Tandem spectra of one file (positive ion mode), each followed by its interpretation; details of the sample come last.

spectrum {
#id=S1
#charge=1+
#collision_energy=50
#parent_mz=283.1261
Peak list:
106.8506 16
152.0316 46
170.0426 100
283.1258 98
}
C11H20N2NaO5+; most likely C11H20N2O5 as [M+Na]+. No structure assigned. Likely class: Carboxylic acids and derivatives. (p = 0.73). Eluted at 513 s.
Assigned peaks: 152.0316 C5H7NNaO3+; 170.0426 C5H9NNaO4+; 283.1258 precursor
Possible structures for C11H20N2O5 [M+Na]+ (probability): gamma-Glutamylleucine, CC(C)CC(NC(=O)CCC(N)C(=O)O)C(=O)O (4%); CC(C)C(C)NC(=O)NC(CCC(=O)O)C(=O)O (4%); 2-(pentan-3-ylcarbamoylamino)pentanedioic acid, CCC(CC)NC(=O)NC(CCC(=O)O)C(=O)O (3%); none of these (89%)

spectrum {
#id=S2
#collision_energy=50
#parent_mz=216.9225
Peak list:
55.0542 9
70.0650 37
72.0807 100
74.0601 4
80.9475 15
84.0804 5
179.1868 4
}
Likely salt cluster ion: C2O2ClF3Na3+. This scan alone may not settle the call. (p = 0.94) The spectrum may be mixed. Eluted at 513 s.

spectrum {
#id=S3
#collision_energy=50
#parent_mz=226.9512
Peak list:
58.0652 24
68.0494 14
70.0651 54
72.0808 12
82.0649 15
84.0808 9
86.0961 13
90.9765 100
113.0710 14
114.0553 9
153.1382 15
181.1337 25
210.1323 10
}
Likely salt cluster ion: C3H3O6Na4+. This scan alone may not settle the call. (p = 0.95). Eluted at 513 s.

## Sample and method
Organism or sample type: Escherichia coli
Mass spectrometer: Thermo Orbitrap Exploris 240
Material: culture supernatant
Time: 0 h
Dose: 4x MIC
Strain: clinical isolate
Dataset: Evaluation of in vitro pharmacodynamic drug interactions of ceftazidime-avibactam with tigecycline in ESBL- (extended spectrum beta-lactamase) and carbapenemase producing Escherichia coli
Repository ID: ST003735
